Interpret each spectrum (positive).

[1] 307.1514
{"ms2": [[76.0223, 57], [84.0450, 76], [99.0446, 142, "C5H7O2+"], [123.0808, 76, "C8H11O+ (loss of C7H13NaO4)"], [125.0962, 61, "C8H13O+ (loss of C7H11NaO4)"], [130.0501, 99], [133.1014, 76, "C10H13+ (loss of C5H11NaO5)"], [135.0805, 54, "C9H11O+ (loss of C6H13NaO4)"], [145.1011, 54, "C11H13+ (loss of C4H11NaO5)"], [167.0680, 90, "C7H12NaO3+ (loss of C8H12O2)"], [207.1382, 53, "C13H19O2+ (loss of C2H5NaO3)"], [249.1096, 53, "C12H18NaO4+ (loss of C3H6O)"], [289.1416, 65, "C15H22NaO4+ (loss of H2O)"], [307.1517, 999, "precursor"]]}
Annotation: C15H24NaO5+; most likely C15H24O5 as [M+Na]+. No structure assigned. Observed at 168 s.

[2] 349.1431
{"ms2": [[76.0223, 832, "C2H6NS+"], [99.0809, 388, "C6H11O+"], [107.0859, 431, "C8H11+"], [135.0807, 533, "C9H11O+"], [151.0389, 334, "C8H7O3+ (loss of C6H18N2O3S)"], [153.0912, 502, "C9H13O2+ (loss of C5H12N2O4S)"], [162.0220, 840, "C5H8NO3S+ (loss of C9H17NO3)"], [179.0487, 660, "C5H11N2O3S+ (loss of C9H14O3)"], [203.0739, 431, "C9H15O3S+ (loss of C5H10N2O3)"], [207.0654, 376, "C11H11O4+ (loss of C3H14N2O2S)"], [210.0946, 381, "C11H16NOS+ (loss of C3H9NO5)"], [228.1052, 433, "C11H18NO2S+ (loss of C3H7NO4)"], [313.1216, 568], [331.1323, 999, "C14H23N2O5S+ (loss of H2O)"]]}
Annotation: C14H25N2O6S+; most likely C14H24N2O6S as [M+H]+. No structure assigned. Likely class: Carboxylic acids and derivatives. Observed at 168 s.
Possible structures for C14H24N2O6S [M+H]+ (probability): CCCCCC(=O)C(CC(=O)O)SCC(N)C(=O)NCC(=O)O (in silico): 0.10; something else: 0.90

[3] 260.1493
{"ms2": [[71.0498, 118, "C4H7O+ (loss of C8H15NO4)"], [99.0445, 111, "C5H7O2+ (loss of C7H15NO3)"], [99.0809, 109, "C6H11O+ (loss of C6H11NO4)"], [109.1015, 968, "C8H13+ (loss of C4H9NO5)"], [123.0807, 194, "C8H11O+ (loss of C4H11NO4)"], [127.1119, 798, "C8H15O+ (loss of C4H7NO4)"], [149.1325, 108, "C11H17+ (loss of CH5NO5)"], [151.1118, 371, "C10H15O+ (loss of C2H7NO4)"], [169.1223, 110, "C10H17O2+ (loss of C2H5NO3)"], [173.1325, 103], [183.1017, 90, "C10H15O3+ (loss of C2H7NO2)"], [191.1431, 251], [209.1536, 706], [227.1641, 999]]}
Annotation: C12H22NO5+; most likely C12H18O5 as [M+NH4]+. No structure assigned. Observed at 169 s.

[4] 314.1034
{"ms2": [[74.0972, 95, "C4H12N+"], [89.0603, 159, "C4H9O2+"], [133.0859, 61, "C6H13O3+ (loss of C6H8NNaO2S)"], [144.0091, 289], [192.0995, 47, "C9H15NNaO2+ (loss of C3H6O3S)"], [193.0835, 139, "C9H14NaO3+ (loss of C3H7NO2S)"], [218.1153, 63, "C11H17NNaO2+ (loss of CH4O3S)"], [225.0556, 94, "C9H14NaO3S+ (loss of C3H7NO2)"], [227.0715, 55, "C9H16NaO3S+ (loss of C3H5NO2)"], [259.1357, 56], [269.0822, 102, "C11H18NaO4S+ (loss of CH3NO)"], [296.0924, 320], [297.0960, 45], [314.1032, 999, "precursor"]]}
Annotation: C12H21NNaO5S+; most likely C12H21NO5S as [M+Na]+. No structure assigned. Observed at 167 s.

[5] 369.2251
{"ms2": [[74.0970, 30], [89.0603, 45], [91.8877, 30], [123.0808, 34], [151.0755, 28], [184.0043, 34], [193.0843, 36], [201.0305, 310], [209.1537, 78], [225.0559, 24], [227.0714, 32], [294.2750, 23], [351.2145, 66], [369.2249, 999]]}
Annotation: Best ion formula, uncertain: C18H34NaO6+. A better scan would help confirm this. Observed at 170 s.

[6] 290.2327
{"ms2": [[99.0445, 213, "C5H7O2+ (loss of C10H25NO2)"], [99.0809, 316, "C6H11O+ (loss of C9H21NO3)"], [107.0859, 272, "C8H11+ (loss of C7H21NO4)"], [109.1015, 580, "C8H13+ (loss of C7H19NO4)"], [122.0272, 999], [127.1119, 521, "C8H15O+ (loss of C7H17NO3)"], [135.0805, 238, "C9H11O+ (loss of C6H21NO3)"], [151.1118, 186, "C10H15O+ (loss of C5H17NO3)"], [153.0910, 224, "C9H13O2+ (loss of C6H19NO2)"], [171.1016, 397], [203.0736, 519], [209.1536, 490, "C13H21O2+ (loss of C2H11NO2)"], [227.1640, 883, "C13H23O3+ (loss of C2H9NO)"], [274.1105, 254]]}
Annotation: C15H32NO4+; most likely C15H28O4 as [M+NH4]+. No structure assigned. Observed at 169 s.

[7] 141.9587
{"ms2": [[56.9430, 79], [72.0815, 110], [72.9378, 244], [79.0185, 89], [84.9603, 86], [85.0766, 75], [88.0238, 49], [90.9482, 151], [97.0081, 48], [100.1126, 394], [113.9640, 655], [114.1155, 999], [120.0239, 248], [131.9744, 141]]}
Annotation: Probably not a sample metabolite as such: iron adduct ion, FeC3H4NO2+. Observed at 168 s.

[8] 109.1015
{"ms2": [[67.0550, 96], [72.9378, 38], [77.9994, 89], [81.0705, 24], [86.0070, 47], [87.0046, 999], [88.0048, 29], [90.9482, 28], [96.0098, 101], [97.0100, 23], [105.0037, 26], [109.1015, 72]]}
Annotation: Composition C8H13+; not identified further. A better scan would help confirm this. Some main peaks are unassigned, so the spectrum may be mixed. Observed at 170 s.

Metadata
Organism or sample type: Homo sapiens
Instrument: Q Exactive
Study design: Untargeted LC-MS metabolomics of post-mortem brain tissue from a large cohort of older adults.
Material: brain tissue
Project: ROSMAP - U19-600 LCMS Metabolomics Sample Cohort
